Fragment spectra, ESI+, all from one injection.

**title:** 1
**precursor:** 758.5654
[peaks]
142.146 / 53
184.073 / 999 <C5H15NO4P+>
186.077 / 40
235.097 / 40 <C13H15O4+>
305.174 / 49 <C18H25O4+>
349.961 / 46
357.154 / 44
359.054 / 53
372.027 / 46
450.819 / 60
521.207 / 44
551.552 / 46 <C40H71+>
613.204 / 46
614.884 / 54
625.746 / 74
627.785 / 49
659.563 / 40 <C42H75O5+ (loss of H6NO3P)>
662.147 / 42
707.184 / 42
711.959 / 68
737.375 / 44
744.161 / 54
755.479 / 44
758.570 / 180 <C42H81NO8P+ precursor>
Call: Likely formula C42H80NO8P ([M+H]+, ion C42H81NO8P+). Estimated probability 0.75. It comes off at 5.0 min.

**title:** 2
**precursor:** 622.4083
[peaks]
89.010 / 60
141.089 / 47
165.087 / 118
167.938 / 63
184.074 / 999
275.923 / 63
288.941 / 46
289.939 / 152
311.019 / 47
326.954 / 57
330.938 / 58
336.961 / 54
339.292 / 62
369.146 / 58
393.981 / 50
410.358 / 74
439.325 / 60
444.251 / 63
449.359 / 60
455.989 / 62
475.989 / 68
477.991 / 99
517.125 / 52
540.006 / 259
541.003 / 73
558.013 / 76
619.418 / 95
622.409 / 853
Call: A weak lead: PC 23:1;O, C31H60NO9P, [M+H]+. Estimated probability 0.58. It comes off at 4.9 min.

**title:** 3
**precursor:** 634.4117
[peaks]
139.017 / 52
159.115 / 54 <C12H15+>
165.091 / 92 <C10H13O2+>
184.073 / 999 <C5H15NO4P+>
261.179 / 58
261.229 / 51
301.215 / 70 <C20H29O2+>
319.196 / 54
340.776 / 58
353.155 / 68
353.262 / 49
417.366 / 45
461.221 / 51
461.367 / 52 <C29H49O4+>
491.370 / 54
495.220 / 42
501.131 / 70
520.917 / 49
523.296 / 51
549.494 / 54
578.339 / 66 <C28H53NO9P+ (loss of C4H8)>
583.685 / 84
595.993 / 68
602.223 / 63
617.442 / 71
632.321 / 56
634.408 / 800 <C32H61NO9P+ precursor>
Call: Ion formula probably C32H61NO9P+. This scan alone may not settle the call. Estimated probability 0.73. It comes off at 4.7 min.

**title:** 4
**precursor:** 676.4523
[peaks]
146.981 / 45
184.075 / 999
185.081 / 101
190.859 / 48
248.919 / 43
273.960 / 47
357.830 / 43
489.356 / 41
490.366 / 43 <C26H53NO5P+>
537.652 / 45
586.542 / 67
587.163 / 54
604.007 / 48
614.343 / 119
638.439 / 48 <C32H65NO9P+ (loss of C3H2)>
639.216 / 43
641.079 / 50
673.417 / 43
674.434 / 91
676.446 / 293
Call: Ion formula probably C35H67NO9P+. It comes off at 5.0 min.

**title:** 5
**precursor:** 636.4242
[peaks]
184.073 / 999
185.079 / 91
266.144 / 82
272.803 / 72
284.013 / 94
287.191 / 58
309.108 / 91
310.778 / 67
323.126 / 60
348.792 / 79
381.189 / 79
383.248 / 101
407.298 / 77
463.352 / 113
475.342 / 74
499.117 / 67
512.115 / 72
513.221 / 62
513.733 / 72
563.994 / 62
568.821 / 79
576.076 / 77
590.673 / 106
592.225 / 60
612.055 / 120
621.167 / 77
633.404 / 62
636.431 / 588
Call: Formula candidates: C32H63NO9P+ (score 0.12, explains 52%). It comes off at 4.8 min.

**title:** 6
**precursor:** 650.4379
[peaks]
132.978 / 48 <C3HO6+>
172.981 / 45
184.072 / 999 <C5H15NO4P+>
185.074 / 60
211.020 / 51
253.005 / 43
394.194 / 61
421.093 / 65
439.073 / 65
494.399 / 48
511.700 / 56
517.288 / 48
535.726 / 50
542.104 / 56
548.576 / 45
552.309 / 53
556.190 / 50
560.706 / 45
589.313 / 43
607.015 / 53
610.967 / 61
628.202 / 51
631.600 / 50
648.444 / 43
650.438 / 534 <C33H65NO9P+ precursor>
Call: A weak lead: PC 25:1;O, C33H64NO9P, [M+H]+. Estimated probability 0.62. It comes off at 4.9 min.

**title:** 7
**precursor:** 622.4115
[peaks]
183.955 / 60
184.072 / 999 <C5H15NO4P+>
185.076 / 142
206.032 / 65
227.925 / 129
229.914 / 65
242.925 / 97
247.163 / 91
269.938 / 106
270.002 / 112
274.930 / 62
329.943 / 89
331.962 / 80
361.280 / 67
374.936 / 69
413.975 / 67
415.969 / 71
416.964 / 62
457.983 / 60
475.992 / 82
477.998 / 123
495.437 / 73
540.004 / 412
558.010 / 63
599.231 / 62
619.281 / 62
620.399 / 69
622.410 / 633 <C31H61NO9P+ precursor>
Call: A weak lead: PC 23:1;O, C31H60NO9P, [M+H]+. Estimated probability 0.54. It comes off at 4.9 min.

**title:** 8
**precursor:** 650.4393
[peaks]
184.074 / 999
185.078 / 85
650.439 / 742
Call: A weak lead: PC 25:1;O, C33H64NO9P, [M+H]+. Estimated probability 0.54. It comes off at 4.9 min.

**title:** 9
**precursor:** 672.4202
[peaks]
141.073 / 60
146.983 / 57
178.875 / 63
180.980 / 80
184.072 / 242
185.071 / 83
263.937 / 63
326.115 / 85
347.963 / 60
383.203 / 74
396.345 / 71
403.207 / 77 <C16H36O9P+>
442.816 / 105
455.142 / 74
467.369 / 71
489.152 / 65
489.362 / 361
490.346 / 216
508.738 / 94
607.603 / 105
609.972 / 77
613.346 / 683 <C30H55NaO9P+ (loss of C3H9N)>
614.350 / 185
627.147 / 63
653.369 / 74
657.307 / 83
670.861 / 68
672.427 / 999 <C33H64NNaO9P+ precursor>
Call: Probably PC 25:1;O, C33H64NO9P, as [M+Na]+. Estimated probability 0.83. It comes off at 4.9 min.

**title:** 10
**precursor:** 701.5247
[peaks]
131.999 / 151
183.099 / 100
184.078 / 999 <C12H10NO+>
185.071 / 98
239.058 / 80
255.228 / 74
320.796 / 142
341.313 / 83 <C20H41N2O2+>
371.173 / 65
584.975 / 59
593.336 / 100
613.010 / 95
613.404 / 65
629.001 / 47
635.999 / 50
636.568 / 62
641.420 / 100
642.106 / 92
642.731 / 83
643.999 / 50
674.905 / 80
Call: A weak lead: LPC 30:4, C38H70NO7P, [M+NH4]+. Estimated probability 0.59. It comes off at 4.9 min.

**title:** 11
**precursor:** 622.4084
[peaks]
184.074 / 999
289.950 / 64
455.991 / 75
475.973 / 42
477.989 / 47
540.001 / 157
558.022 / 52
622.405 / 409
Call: A weak lead: PC 23:1;O, C31H60NO9P, [M+H]+. Estimated probability 0.58. It comes off at 4.9 min.

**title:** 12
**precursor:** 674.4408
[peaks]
178.986 / 44
184.075 / 999
185.080 / 84
186.074 / 81
232.981 / 81
316.746 / 81
362.012 / 57
374.837 / 67
417.002 / 59
476.194 / 126
479.893 / 52
496.189 / 74
505.613 / 57
518.320 / 52 <C26H49NO7P+>
522.651 / 72
550.611 / 52
557.110 / 67
595.024 / 74
627.313 / 57
640.885 / 49
674.437 / 365 <C35H65NO9P+ precursor>
Call: A weak lead: PS 29:1, C35H66NO10P, [M+H-H2O]+. Estimated probability 0.59. It comes off at 4.7 min.

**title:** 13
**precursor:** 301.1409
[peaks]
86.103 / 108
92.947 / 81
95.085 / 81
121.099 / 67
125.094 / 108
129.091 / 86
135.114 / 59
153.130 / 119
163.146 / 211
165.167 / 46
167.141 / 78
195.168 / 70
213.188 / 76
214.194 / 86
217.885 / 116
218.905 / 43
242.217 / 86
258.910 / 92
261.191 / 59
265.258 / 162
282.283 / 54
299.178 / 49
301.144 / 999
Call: Ion formula probably C16H22NaO4+. This scan alone may not settle the call. It comes off at 4.7 min.

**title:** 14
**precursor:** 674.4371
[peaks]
184.073 / 999 <C5H15NO4P+>
185.078 / 94
331.226 / 94 <C21H31O3+>
334.333 / 88
343.223 / 64
349.684 / 73
405.177 / 61
476.674 / 73
500.306 / 85
550.764 / 94
551.699 / 73
573.376 / 64
589.122 / 82
633.016 / 61
633.629 / 91
653.218 / 109
674.437 / 498 <C35H65NO9P+ precursor>
Call: A weak lead: PS O-29:3, C35H64NO9P, [M+H]+. Estimated probability 0.51. It comes off at 4.7 min.

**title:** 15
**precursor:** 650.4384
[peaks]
184.073 / 999 <C5H15NO4P+>
185.079 / 77
650.439 / 936 <C33H65NO9P+ precursor>
Call: A weak lead: PC 25:1;O, C33H64NO9P, [M+H]+. Estimated probability 0.52. It comes off at 4.9 min.

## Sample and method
Sample origin: Homo sapiens
MS platform: maXis
Preparation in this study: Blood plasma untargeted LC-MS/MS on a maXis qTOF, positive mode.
Time: 480 min after dosing
Material: blood plasma
Clinical group: after antibiotics
Treatment: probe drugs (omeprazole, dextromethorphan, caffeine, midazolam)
Study: INN - Drug Metabolism Blood
